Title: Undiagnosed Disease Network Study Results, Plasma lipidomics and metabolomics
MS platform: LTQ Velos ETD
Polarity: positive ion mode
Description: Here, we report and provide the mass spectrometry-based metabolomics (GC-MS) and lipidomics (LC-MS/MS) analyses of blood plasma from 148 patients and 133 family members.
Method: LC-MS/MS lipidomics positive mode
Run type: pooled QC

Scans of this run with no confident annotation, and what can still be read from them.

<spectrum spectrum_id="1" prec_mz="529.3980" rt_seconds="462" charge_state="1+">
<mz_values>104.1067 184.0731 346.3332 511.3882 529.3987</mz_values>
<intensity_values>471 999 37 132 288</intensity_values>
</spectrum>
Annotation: Mass differences fit H2O to 511.3882. Formula candidates: C32H53N2O4+, score 0.83; C25H58N2O7P+, score 0.15. The first would be C32H52N2O4 as [M+H]+. Under C32H53N2O4+: main product ions: 511.3882 C32H51N2O3+, 104.1067 C5H14NO+. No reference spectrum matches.

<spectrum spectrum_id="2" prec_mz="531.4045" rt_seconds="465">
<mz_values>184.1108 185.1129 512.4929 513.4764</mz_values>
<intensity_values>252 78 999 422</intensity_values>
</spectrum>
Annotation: Best ion formula, uncertain: C33H55O5+. A better scan would help confirm this. Some main peaks are unassigned, so the spectrum may be mixed.

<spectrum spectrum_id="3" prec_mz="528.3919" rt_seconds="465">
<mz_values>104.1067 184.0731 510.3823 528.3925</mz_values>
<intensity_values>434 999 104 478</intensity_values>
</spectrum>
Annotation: Mass differences fit H2O to 510.3823. Fragments with one fitting formula: 104.1067 C5H14NO+. No confident formula. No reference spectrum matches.

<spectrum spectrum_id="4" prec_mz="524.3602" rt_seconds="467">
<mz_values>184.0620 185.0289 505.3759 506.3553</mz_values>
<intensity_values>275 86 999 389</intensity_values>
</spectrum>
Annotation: Best ion formula, uncertain: C26H53NO7P+. The selected precursor is its M+2 isotope peak.

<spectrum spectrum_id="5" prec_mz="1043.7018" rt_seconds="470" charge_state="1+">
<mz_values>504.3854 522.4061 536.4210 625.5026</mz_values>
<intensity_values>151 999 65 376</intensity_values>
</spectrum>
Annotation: Best ion formula, uncertain: C52H105N2O14P2+. A better scan would help confirm this. Some main peaks are unassigned, so the spectrum may be mixed.

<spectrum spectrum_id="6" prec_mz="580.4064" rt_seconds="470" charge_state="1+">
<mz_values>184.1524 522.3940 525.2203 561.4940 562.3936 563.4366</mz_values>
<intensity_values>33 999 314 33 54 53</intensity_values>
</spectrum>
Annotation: Best ion formula, uncertain: C28H59N3O7P+. A better scan would help confirm this.

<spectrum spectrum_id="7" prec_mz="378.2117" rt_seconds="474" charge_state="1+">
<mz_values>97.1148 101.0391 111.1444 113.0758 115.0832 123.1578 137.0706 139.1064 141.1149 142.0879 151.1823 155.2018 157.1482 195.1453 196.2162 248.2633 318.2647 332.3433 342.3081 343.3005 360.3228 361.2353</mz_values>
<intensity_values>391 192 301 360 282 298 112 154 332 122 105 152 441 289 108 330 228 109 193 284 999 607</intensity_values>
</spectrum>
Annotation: Fragments with one fitting formula: 137.0706 C7H9N2O+, 101.0391 C8H5+. No confident formula. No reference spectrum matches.

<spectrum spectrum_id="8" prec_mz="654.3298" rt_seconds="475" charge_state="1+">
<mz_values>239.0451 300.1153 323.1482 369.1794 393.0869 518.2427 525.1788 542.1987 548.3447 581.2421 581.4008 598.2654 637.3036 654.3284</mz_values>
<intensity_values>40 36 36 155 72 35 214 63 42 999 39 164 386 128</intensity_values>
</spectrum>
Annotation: Best ion formula, uncertain: C33H54NO8P2+.
Structure candidates for C33H50O8P2 [M+NH4]+, most likely first: CC(C)(C)c1ccc(OP2(=O)OCC3(CO2)COP(=O)(Oc2ccc(C(C)(C)C)cc2C(C)(C)C)OC3)c(C(C)(C)C)c1 (0.33) | none of these (0.67)
Peaks: 393.0869: C15H23O8P2+ | 525.1788: C25H35O8P2+ | 581.2421: C29H43O8P2+ (C4H11N lost) | 637.3036: C33H51O8P2+ (NH3 lost) | 654.3284: C33H54NO8P2+ (precursor)

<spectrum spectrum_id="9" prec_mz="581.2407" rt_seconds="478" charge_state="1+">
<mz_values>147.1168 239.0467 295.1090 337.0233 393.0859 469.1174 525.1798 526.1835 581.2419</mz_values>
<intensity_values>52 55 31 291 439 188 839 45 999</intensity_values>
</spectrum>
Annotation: Mass differences fit C4H8 to 525.1798. Fragments with one fitting formula: 147.1168 C11H15+. Formula candidates: C23H42NaO15+, score 0.30. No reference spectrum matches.

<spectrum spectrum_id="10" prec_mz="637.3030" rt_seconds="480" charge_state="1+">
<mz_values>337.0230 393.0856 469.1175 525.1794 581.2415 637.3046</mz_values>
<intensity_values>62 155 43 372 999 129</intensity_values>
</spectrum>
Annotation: Best ion formula, uncertain: C33H51O8P2+. Another ion of the same compound would help confirm this.
Peaks: 337.0230: C11H15O8P2+ | 393.0856: C15H23O8P2+ | 469.1175: C21H27O8P2+ | 525.1794: C25H35O8P2+ | 581.2415: C29H43O8P2+ (C4H8 lost) | 637.3046: C33H51O8P2+ (precursor)

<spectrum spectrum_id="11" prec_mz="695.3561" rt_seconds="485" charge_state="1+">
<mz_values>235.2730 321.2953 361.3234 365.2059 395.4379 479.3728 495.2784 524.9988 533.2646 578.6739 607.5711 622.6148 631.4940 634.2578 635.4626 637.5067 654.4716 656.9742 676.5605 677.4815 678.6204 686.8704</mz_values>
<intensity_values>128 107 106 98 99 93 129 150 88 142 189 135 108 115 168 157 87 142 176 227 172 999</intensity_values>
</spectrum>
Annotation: Best ion formula, uncertain: C35H57N2O8P2+. Another ion of the same compound would help confirm this. Some main peaks are unassigned, so the spectrum may be mixed.

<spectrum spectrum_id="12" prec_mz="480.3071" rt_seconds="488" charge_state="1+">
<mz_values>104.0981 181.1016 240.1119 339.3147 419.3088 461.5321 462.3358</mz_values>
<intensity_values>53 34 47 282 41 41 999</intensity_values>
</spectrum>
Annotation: Best ion formula, uncertain: C23H47NO7P+. A better scan would help confirm this. Some main peaks are unassigned, so the spectrum may be mixed.

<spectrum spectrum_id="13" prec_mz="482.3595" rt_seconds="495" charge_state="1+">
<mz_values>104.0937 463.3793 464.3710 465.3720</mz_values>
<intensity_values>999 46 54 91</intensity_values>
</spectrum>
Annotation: Composition C24H53NO6P+; not identified further. A better scan would help confirm this. Some main peaks are unassigned, so the spectrum may be mixed.

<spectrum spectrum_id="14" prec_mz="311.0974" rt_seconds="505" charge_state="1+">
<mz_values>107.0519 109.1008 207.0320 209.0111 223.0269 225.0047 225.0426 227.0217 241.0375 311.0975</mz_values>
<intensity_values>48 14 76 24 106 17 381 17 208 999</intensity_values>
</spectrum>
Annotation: Likely siloxane background ion.

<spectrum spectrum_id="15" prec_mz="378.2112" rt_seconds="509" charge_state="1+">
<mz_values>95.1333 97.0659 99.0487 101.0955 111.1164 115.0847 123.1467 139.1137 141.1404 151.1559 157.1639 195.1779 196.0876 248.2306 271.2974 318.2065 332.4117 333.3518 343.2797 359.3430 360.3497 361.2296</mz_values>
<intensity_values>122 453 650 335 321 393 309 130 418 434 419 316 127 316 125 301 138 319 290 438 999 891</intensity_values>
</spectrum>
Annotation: Best ion formula, uncertain: C17H32NO8+. A better scan would help confirm this.
